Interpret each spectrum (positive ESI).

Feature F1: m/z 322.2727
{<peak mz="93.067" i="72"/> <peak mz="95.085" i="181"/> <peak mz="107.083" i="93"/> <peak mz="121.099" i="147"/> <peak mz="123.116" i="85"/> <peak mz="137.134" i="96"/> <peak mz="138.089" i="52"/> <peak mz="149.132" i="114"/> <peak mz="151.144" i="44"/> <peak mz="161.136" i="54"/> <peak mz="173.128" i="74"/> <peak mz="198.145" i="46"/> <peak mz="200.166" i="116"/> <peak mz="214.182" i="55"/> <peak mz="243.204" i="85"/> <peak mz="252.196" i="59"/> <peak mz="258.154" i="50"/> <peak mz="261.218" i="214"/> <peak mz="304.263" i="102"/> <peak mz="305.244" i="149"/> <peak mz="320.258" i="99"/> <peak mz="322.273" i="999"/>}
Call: Ion formula C20H36NO2+; adduct and structure open. tR 6.1 min.

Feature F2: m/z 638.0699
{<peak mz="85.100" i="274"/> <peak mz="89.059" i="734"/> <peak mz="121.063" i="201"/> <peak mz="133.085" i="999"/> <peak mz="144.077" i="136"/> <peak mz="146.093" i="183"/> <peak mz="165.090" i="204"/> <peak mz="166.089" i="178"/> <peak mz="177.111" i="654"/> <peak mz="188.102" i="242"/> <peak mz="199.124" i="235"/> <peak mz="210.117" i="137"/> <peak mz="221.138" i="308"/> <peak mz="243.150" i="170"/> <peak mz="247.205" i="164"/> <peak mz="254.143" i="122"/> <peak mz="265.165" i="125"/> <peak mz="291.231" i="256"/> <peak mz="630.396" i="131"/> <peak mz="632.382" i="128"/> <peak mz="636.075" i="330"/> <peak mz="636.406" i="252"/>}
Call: Fragments with one fitting formula: 89.059 C4H9O2+, 85.100 C6H13+. tR 6.1 min.

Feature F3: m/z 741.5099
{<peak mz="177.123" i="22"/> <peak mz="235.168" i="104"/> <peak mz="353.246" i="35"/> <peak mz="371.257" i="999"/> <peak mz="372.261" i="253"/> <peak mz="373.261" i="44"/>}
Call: Ion formula probably C48H69O6+. This scan alone may not settle the call. Confidence 0.73. tR 5.8 min.
Peak assignments: 371.257 C24H35O3+; 235.168 C15H23O2+

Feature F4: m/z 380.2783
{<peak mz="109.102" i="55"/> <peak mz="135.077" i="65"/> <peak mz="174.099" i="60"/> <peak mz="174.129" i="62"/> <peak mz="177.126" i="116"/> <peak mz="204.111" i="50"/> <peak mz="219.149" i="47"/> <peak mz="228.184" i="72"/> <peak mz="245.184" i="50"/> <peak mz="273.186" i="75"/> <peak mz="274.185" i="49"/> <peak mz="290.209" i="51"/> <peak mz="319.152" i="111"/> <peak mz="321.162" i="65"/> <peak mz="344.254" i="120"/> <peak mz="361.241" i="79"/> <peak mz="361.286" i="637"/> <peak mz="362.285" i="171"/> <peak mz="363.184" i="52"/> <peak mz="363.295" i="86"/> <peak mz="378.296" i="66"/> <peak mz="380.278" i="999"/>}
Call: Precursor loses 2 H2O to 344.254. tR 4.6 min.

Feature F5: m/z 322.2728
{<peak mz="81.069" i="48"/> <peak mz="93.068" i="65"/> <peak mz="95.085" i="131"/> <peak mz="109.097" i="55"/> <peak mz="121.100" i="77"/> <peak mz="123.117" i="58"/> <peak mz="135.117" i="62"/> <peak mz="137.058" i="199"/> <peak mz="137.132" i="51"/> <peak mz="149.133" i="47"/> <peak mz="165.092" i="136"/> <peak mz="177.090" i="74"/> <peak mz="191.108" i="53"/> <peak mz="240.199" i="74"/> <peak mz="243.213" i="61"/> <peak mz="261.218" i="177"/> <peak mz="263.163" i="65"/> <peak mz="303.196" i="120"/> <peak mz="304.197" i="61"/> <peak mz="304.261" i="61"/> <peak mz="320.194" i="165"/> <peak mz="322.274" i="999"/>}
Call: Ion formula C20H36NO2+; adduct and structure open. tR 5.2 min.

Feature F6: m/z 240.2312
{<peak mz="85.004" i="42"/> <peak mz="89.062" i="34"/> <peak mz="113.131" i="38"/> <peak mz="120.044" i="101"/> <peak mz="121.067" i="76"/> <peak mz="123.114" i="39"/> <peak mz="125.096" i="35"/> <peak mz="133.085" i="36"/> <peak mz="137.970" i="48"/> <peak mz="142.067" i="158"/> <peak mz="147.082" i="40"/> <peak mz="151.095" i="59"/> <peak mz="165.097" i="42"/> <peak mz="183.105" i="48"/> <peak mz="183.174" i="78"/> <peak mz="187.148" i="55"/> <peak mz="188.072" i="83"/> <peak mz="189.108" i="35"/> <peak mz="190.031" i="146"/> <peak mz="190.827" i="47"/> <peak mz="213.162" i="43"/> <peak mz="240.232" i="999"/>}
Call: Ion formula probably C15H30NO+. This scan alone may not settle the call. tR 4.7 min.

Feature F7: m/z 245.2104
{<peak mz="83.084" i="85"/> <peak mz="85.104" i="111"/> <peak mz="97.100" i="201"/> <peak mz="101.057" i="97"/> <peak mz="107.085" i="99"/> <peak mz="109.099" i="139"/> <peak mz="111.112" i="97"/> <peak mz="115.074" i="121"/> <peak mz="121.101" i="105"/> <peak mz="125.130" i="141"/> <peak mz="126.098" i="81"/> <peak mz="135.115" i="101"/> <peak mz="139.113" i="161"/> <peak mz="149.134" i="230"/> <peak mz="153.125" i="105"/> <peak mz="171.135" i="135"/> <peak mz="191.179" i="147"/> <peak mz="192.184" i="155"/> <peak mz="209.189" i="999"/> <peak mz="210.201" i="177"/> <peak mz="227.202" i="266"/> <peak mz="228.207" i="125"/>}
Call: Ion formula C14H29O3+; adduct and structure open. This ion alone may not settle the call. tR 5.3 min.

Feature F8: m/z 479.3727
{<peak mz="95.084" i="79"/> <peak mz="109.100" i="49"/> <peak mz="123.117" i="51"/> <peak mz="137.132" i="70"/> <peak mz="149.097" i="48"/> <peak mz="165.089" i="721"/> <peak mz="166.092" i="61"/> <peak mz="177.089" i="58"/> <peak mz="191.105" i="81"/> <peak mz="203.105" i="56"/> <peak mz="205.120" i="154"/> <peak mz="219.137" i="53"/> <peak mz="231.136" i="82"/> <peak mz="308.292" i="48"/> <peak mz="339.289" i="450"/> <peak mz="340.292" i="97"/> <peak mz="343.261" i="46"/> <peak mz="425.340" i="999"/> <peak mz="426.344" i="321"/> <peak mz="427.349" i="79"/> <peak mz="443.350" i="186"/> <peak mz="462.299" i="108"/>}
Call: Tentatively Cc1c(C)c2c(c(C)c1O)CCC(C)(CCCC(C)CCCC(C)(O)CCC(O)C(C)(C)O)O2 or a related isomer (C29H50O5, [M+H]+). Confidence 0.51. tR 6.0 min.
Chance of each structure for C29H50O5 [M+H]+: Cc1c(C)c2c(c(C)c1O)CCC(C)(CCCC(C)CCCC(C)(O)CCC(O)C(C)(C)O)O2 (0.33); Cc1c(C)c2c(c(C)c1O)CCC(C)(CCCC(CO)CCCC(CO)CCCC(C)CO)O2 (0.08); CCC(O)C(O)CCC(C)(O)CCCC(C)CCCC1(C)CCc2c(C)c(O)c(C)c(C)c2O1 (0.04); other (0.55)
Peak assignments: 443.350 C29H47O3+ loss of 2 H2O; 425.340 C29H45O2+ loss of 3 H2O; 339.289 C21H39O3+ loss of C8H12O2; 231.136 C15H19O2+; 219.137 C14H19O2+; 205.120 C13H17O2+; 203.105 C13H15O2+; 191.105 C12H15O2+; 177.089 C11H13O2+; 165.089 C10H13O2+; 149.097 C10H13O+; 137.132 C10H17+; 123.117 C9H15+; 109.100 C8H13+; 95.084 C7H11+

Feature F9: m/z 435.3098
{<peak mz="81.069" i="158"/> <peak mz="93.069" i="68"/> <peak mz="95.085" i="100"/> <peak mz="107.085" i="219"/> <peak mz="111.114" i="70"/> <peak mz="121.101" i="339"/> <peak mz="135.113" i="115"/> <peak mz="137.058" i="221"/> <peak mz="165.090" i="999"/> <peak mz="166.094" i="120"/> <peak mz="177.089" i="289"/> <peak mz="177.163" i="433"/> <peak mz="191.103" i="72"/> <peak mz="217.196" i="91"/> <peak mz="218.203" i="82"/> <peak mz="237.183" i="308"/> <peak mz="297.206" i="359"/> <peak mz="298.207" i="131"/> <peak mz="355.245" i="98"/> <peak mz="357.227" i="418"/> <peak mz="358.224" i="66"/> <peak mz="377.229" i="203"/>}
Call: Ion formula probably C21H43N2O7+. This ion alone may not settle the call. Confidence 0.63. tR 5.6 min.
Peak assignments: 377.229 C17H33N2O7+ loss of C4H10; 357.227 C19H33O6+ loss of C2H10N2O; 237.183 C15H25O2+ loss of C6H18N2O5; 191.103 C7H15N2O4+; 177.163 C13H21+; 177.089 C11H13O2+; 165.090 C10H13O2+; 137.058 C8H9O2+; 135.113 C5H15N2O2+; 121.101 C9H13+; 107.085 C8H11+; 95.085 C7H11+; 93.069 C7H9+; 81.069 C6H9+

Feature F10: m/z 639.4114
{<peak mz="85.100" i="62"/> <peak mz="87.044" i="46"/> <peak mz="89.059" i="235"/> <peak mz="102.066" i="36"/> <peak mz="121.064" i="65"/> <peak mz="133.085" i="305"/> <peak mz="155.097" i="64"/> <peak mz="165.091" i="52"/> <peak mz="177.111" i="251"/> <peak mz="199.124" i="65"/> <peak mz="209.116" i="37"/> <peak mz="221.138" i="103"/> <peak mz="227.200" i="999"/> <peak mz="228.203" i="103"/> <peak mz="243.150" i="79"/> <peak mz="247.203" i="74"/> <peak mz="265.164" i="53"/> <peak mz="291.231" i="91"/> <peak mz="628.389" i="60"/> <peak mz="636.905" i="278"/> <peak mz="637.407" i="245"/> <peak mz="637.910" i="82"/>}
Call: Tentatively Nonoxynol-9, CCCCCCCCCc1ccc(OCCOCCOCCOCCOCCOCCOCCOCCOCCO)cc1 (C33H60O10, [M+Na]+). Confidence 0.65. tR 6.2 min.
Chance of each structure for C33H60O10 [M+Na]+: Nonoxynol-9, CCCCCCCCCc1ccc(OCCOCCOCCOCCOCCOCCOCCOCCOCCO)cc1 (0.65); other (0.35)
Peak assignments: 291.231 C19H31O2+; 265.164 C12H25O6+; 227.200 C14H27O2+; 221.138 C10H21O5+; 177.111 C8H17O4+; 165.091 C10H13O2+; 133.085 C6H13O3+; 121.064 C8H9O+; 89.059 C4H9O2+; 87.044 C4H7O2+; 85.100 C6H13+

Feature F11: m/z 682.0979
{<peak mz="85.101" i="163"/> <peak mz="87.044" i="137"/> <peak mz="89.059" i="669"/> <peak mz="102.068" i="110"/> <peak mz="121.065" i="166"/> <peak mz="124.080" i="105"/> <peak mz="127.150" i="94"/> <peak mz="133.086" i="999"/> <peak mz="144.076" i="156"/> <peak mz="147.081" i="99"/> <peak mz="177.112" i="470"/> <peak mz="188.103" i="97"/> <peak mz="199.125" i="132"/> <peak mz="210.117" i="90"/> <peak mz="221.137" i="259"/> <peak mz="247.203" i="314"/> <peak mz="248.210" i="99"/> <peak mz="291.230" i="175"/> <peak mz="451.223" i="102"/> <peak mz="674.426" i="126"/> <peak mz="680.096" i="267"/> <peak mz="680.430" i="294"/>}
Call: Fragments with one fitting formula: 89.059 C4H9O2+, 87.044 C4H7O2+, 85.101 C6H13+. tR 6.1 min.

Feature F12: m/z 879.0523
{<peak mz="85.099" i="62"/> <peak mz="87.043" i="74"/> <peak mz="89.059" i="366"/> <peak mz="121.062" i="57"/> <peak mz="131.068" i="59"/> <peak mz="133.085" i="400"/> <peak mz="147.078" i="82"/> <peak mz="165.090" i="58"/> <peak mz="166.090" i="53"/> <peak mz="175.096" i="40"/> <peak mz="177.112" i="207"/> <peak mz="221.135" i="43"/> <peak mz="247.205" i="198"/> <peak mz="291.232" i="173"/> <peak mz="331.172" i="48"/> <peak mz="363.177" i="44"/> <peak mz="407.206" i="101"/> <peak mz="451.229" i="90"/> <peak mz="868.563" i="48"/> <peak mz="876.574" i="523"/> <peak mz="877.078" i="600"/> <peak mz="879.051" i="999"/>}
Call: Fragments with one fitting formula: 89.059 C4H9O2+, 87.043 C4H7O2+, 85.099 C6H13+. tR 6.1 min.

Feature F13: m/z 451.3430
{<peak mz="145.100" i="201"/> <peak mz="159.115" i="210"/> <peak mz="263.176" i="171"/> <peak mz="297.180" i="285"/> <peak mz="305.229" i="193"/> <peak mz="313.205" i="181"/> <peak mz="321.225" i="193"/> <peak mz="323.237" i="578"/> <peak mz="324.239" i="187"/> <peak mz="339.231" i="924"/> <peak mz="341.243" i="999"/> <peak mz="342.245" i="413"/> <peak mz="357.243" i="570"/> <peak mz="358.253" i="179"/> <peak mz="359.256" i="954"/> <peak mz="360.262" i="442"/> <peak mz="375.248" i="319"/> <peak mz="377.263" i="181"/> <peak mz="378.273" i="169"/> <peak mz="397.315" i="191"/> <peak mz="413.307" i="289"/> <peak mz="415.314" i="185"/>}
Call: Ion formula C27H47O5+; adduct and structure open. This scan alone may not settle the call. Some main peaks are unassigned, so the spectrum may be mixed. tR 4.5 min.

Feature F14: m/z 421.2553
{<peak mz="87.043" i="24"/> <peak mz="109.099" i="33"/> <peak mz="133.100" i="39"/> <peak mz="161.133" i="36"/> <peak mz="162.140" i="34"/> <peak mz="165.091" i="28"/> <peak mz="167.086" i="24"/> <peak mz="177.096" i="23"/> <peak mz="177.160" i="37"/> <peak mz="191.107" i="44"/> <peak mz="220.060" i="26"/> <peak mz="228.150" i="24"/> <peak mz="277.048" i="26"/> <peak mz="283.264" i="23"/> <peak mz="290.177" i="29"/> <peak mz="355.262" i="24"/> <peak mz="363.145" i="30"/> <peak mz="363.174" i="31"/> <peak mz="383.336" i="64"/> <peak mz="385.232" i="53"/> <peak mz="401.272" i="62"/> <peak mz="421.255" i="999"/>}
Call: Ion formula probably C24H37O6+. This spectrum alone may not be enough to confirm it. tR 5.3 min.

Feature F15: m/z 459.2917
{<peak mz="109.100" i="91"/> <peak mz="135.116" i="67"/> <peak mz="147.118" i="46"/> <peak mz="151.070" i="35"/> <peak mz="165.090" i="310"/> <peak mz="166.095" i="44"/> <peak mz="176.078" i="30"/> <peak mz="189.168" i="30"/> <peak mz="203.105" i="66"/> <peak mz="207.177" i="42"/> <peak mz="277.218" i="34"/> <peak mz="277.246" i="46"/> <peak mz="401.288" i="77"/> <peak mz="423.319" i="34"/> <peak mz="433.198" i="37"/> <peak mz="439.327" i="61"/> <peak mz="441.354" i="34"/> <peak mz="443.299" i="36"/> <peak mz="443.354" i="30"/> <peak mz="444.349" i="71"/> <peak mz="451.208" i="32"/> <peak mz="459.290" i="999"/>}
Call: Fragments with one fitting formula: 135.116 C10H15+, 109.100 C8H13+. tR 5.9 min.

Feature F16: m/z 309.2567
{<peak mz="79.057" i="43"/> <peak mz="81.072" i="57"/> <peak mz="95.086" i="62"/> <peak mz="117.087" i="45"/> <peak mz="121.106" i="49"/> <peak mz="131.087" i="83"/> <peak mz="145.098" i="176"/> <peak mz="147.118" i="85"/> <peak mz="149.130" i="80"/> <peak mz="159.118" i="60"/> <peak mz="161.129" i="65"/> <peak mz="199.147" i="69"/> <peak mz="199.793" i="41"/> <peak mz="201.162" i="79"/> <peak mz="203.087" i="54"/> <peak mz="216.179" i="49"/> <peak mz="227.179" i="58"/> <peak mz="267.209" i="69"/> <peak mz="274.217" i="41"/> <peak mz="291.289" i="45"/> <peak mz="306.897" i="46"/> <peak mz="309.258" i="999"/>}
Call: Ion formula probably C23H33+. May be an in-source fragment. tR 5.1 min.

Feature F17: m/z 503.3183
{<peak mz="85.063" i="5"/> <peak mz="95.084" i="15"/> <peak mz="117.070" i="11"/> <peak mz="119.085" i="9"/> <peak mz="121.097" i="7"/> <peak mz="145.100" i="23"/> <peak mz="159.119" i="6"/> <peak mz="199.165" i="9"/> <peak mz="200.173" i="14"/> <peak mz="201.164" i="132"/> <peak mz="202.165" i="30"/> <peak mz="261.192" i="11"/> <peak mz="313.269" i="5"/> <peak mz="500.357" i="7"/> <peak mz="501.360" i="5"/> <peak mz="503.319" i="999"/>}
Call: Fragments with one fitting formula: 119.085 C9H11+, 117.070 C9H9+. tR 5.6 min.

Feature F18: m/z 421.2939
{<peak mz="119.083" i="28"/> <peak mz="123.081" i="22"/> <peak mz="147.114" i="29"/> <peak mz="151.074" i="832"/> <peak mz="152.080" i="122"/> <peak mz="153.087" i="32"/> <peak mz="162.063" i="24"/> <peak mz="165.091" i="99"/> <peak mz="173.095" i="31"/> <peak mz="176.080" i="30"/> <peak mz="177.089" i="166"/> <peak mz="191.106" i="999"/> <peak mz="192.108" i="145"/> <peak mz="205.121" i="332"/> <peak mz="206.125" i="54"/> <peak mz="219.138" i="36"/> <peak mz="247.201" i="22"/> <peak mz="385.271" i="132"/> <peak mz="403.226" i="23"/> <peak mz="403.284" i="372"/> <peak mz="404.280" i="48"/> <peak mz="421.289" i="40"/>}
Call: Ion formula probably C25H41O5+. Confidence 0.65. tR 5.4 min.
Peak assignments: 421.289 C25H41O5+ precursor; 403.284 C25H39O4+ loss of H2O; 385.271 C25H37O3+ loss of 2 H2O; 205.121 C13H17O2+; 191.106 C12H15O2+; 177.089 C11H13O2+; 165.091 C10H13O2+; 151.074 C9H11O2+

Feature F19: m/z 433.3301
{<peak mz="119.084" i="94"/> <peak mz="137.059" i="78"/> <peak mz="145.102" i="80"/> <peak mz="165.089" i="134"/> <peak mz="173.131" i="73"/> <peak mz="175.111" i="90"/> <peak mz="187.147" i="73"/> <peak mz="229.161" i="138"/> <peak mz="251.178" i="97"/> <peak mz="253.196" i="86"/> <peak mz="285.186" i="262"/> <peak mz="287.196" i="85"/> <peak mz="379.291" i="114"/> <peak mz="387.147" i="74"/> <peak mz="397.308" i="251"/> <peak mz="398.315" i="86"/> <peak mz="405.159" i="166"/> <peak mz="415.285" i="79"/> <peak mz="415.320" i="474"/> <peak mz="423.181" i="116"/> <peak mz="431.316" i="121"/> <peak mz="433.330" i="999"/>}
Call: Ion formula C27H45O4+; adduct and structure open. tR 5.2 min.

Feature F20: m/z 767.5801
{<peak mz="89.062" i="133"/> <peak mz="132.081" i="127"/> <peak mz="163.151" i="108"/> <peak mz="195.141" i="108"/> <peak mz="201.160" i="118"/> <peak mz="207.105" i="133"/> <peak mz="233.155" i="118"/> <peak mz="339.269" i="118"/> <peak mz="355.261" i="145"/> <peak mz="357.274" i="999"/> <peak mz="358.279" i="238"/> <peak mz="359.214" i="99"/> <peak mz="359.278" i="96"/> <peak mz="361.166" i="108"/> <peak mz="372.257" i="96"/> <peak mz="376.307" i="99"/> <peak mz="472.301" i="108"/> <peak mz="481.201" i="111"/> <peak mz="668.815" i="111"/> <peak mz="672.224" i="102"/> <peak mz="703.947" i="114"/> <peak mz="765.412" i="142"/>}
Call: Ion formula probably C48H79O7+. Some main peaks are unassigned, so the spectrum may be mixed. tR 4.7 min.

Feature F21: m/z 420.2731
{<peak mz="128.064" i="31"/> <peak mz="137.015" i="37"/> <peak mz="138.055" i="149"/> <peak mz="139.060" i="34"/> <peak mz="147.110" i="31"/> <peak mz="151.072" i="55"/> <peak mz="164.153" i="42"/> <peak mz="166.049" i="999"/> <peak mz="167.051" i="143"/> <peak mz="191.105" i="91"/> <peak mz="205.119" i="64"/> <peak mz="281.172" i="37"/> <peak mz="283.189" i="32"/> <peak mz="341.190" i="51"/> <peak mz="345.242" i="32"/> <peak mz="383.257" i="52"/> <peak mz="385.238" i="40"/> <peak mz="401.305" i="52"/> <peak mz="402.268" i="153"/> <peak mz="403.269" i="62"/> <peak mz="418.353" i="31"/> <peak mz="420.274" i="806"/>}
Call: Ion formula probably C24H38NO5+. Confidence 0.55. tR 5.3 min.
Peak assignments: 420.274 C24H38NO5+ precursor; 191.105 C12H15O2+; 166.049 C8H8NO3+; 138.055 C7H8NO2+

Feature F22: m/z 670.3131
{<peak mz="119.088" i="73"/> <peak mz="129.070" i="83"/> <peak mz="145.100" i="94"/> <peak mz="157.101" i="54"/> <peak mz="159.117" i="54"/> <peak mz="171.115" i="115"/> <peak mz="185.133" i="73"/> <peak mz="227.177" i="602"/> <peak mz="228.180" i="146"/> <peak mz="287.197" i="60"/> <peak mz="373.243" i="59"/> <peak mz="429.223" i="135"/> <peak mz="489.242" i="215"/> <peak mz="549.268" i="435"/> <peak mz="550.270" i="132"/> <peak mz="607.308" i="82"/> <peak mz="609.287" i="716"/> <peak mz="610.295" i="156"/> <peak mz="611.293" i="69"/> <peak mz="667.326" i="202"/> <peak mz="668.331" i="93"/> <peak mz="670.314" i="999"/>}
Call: Ion formula probably C31H50NaO14+. The selected precursor is its M+1 isotope peak. Confidence 0.70. tR 5.7 min.

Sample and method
Source: Homo sapiens
MS platform: maXis
Study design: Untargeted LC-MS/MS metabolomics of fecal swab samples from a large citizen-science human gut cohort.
Material: feces
Clinical group: unhealthy (not otherwise specified)
Extract: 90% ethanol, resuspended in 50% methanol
Dataset: AmericanGut3K dataset
Tags: Fecal
Repository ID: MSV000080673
